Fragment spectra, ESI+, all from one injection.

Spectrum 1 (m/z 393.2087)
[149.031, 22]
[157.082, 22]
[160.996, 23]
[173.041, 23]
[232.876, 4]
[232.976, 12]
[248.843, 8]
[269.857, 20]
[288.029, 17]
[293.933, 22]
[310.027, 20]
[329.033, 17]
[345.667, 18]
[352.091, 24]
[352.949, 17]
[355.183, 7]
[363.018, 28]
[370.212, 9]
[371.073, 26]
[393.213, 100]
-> Tentative composition C16H34NaO9+. Another ion of the same compound would help confirm this. Some main peaks are unassigned, so the spectrum may be mixed. RT = 2.6 min

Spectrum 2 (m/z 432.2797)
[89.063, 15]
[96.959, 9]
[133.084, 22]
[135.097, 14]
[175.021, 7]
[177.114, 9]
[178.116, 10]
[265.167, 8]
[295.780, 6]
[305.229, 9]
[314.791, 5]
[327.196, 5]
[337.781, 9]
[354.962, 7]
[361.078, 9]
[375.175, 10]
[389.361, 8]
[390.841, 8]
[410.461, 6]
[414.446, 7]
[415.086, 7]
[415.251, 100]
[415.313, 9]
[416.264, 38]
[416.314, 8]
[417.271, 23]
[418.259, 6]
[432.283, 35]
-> Tentative composition C18H42NO10+. Another ion of the same compound would help confirm this. Confidence 0.78. RT = 2.7 min.
Fragment ions: m/z 133.084 C6H13O3+; m/z 415.251 C18H39O10+; m/z 432.283 precursor

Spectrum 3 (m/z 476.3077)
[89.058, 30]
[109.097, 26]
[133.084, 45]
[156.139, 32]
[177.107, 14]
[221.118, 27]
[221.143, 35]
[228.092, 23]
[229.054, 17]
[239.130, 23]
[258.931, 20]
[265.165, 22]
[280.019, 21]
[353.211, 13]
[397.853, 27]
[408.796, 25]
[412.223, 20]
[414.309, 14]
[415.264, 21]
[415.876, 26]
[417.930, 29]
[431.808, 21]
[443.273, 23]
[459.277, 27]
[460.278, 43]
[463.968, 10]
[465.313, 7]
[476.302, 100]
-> Tentative composition C20H46NO11+. RT = 2.8 min

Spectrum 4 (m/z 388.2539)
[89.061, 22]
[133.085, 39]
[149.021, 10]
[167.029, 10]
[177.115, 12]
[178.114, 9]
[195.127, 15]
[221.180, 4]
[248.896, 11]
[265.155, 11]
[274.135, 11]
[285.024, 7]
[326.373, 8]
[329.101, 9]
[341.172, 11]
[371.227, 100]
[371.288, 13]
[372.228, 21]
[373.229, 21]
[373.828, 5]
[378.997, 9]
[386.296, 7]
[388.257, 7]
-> Likely Octaethylene glycol, OCCOCCOCCOCCOCCOCCOCCOCCO (C16H34O9, [M+NH4]+). This scan alone may not settle the call. Confidence 0.79. RT = 2.5 min.
Fragment ions: m/z 89.061 C4H9O2+ (piece *CCOCCO); m/z 133.085 C6H13O3+ (piece *CCOCCOCCO); m/z 371.227 C16H35O9+; m/z 388.257 precursor
Possible structures for C16H34O9 [M+NH4]+ (probability): Octaethylene glycol, OCCOCCOCCOCCOCCOCCOCCOCCO, p=79%; not listed, p=21%

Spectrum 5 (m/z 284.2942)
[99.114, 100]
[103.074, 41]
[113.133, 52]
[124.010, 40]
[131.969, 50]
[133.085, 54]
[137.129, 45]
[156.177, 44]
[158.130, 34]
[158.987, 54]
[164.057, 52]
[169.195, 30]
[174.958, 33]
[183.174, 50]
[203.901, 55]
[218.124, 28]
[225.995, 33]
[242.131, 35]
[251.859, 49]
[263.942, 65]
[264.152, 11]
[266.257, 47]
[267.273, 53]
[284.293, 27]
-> Tentative composition C18H38NO+. Some main peaks are unassigned, so the spectrum may be mixed. RT = 3.1 min

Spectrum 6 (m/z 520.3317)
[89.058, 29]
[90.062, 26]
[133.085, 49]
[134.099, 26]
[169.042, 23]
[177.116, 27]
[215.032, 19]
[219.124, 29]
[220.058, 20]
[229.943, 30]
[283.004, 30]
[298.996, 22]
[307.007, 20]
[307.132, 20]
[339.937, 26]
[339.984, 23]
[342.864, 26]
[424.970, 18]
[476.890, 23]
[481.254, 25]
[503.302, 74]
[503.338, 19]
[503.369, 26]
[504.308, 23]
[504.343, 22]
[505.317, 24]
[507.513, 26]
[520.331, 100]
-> Tentative composition C22H50NO12+. Some main peaks are unassigned, so the spectrum may be mixed. RT = 2.9 min

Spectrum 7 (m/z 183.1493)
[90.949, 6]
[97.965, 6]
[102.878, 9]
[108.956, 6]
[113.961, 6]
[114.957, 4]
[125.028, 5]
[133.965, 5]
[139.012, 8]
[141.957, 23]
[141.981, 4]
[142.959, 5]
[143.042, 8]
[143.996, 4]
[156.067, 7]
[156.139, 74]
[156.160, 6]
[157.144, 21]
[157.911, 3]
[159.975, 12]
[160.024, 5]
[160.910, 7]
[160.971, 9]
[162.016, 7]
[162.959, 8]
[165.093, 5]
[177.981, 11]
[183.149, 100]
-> Ion formula C10H19N2O+; adduct and structure open. This scan alone may not settle the call. RT = 3.4 min

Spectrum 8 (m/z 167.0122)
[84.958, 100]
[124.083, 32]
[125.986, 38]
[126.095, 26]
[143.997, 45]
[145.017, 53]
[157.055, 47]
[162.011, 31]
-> Reads as inorganic or metal-containing ion. Confidence 0.80. RT = 2.5 min

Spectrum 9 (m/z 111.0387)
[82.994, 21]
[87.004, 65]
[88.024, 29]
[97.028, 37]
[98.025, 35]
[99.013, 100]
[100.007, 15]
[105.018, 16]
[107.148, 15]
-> No formula scored well. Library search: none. RT = 2.7 min

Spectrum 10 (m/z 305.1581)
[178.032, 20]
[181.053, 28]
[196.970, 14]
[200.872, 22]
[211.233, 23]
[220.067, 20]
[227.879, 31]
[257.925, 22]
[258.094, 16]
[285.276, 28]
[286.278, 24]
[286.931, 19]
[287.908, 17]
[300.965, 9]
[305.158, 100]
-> Tentative composition C12H26NaO7+. Another ion of the same compound would help confirm this. Some main peaks are unassigned, so the spectrum may be mixed. RT = 2.2 min

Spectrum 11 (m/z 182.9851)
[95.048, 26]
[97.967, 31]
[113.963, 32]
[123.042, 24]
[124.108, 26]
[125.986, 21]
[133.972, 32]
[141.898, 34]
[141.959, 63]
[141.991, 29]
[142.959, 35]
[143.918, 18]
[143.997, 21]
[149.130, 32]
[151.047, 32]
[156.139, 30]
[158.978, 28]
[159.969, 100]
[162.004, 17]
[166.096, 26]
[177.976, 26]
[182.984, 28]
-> Reads as inorganic or metal-containing ion. This scan alone may not settle the call. Confidence 0.78. RT = 2.7 min

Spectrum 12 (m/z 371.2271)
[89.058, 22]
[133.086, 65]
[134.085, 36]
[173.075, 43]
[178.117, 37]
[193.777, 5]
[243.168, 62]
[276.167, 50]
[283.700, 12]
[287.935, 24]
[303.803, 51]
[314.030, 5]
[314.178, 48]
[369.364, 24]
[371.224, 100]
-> Ion formula C16H35O9+; adduct and structure open. This scan alone may not settle the call. Some main peaks are unassigned, so the spectrum may be mixed. RT = 2.5 min

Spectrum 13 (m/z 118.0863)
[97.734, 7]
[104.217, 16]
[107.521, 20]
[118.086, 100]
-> Tentative composition C5H12NO2+. This scan alone may not settle the call. RT = 2.8 min

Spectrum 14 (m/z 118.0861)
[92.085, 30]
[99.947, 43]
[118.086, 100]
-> Tentative composition C5H12NO2+. This scan alone may not settle the call. RT = 2.9 min

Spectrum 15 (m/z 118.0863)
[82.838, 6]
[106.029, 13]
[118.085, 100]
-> Tentative composition C5H12NO2+. This scan alone may not settle the call. RT = 2.9 min

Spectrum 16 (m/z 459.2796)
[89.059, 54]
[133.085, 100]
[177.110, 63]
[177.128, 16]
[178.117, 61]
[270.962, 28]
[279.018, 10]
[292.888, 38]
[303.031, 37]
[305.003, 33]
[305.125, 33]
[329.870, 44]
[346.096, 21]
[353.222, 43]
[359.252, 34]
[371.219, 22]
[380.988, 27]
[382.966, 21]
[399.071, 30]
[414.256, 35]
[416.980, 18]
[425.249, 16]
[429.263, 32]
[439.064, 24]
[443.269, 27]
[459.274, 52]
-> Losses from the precursor: CH3NO to 414.256. Low-mass fragments fit 89.059 C4H9O2+. Commonly read as 89.059 (polyethylene glycol unit), though other structures fit. No formula scored well. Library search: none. RT = 2.8 min

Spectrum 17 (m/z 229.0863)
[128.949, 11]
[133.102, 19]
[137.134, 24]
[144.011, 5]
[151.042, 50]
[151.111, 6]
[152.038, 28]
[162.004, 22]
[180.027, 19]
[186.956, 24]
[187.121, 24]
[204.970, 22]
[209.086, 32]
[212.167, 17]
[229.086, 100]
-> Ion formula C14H13O3+; adduct and structure open. This scan alone may not settle the call. Some main peaks are unassigned, so the spectrum may be mixed. RT = 2.3 min

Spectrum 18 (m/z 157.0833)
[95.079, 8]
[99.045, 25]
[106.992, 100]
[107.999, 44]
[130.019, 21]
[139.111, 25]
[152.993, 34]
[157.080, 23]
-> Tentative composition C6H14NaO3+. Another ion of the same compound would help confirm this. Some main peaks are unassigned, so the spectrum may be mixed. RT = 2.8 min

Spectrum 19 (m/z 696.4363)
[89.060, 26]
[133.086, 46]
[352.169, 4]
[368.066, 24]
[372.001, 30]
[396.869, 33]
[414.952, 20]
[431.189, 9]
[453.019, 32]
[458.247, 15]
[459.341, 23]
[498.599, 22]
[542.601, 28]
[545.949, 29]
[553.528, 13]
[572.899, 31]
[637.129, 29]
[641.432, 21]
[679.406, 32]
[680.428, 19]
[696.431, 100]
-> Tentative composition C30H66NO16+. This scan alone may not settle the call. RT = 3.2 min

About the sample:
Organism listed for the study: Homo sapiens
Instrument: maXis
Study design: Personal beauty products brought in by volunteers were analysed by LC-MS/MS to catalogue ingredients that later appear on skin. The products were sampled before the study (T0) and when volunteers returned to their normal routine (weeks 7-9). Each run is one product from one volunteer.
Sample: material: personal beauty product; method: UPLC-Q-TOF maXis positive mode
Project: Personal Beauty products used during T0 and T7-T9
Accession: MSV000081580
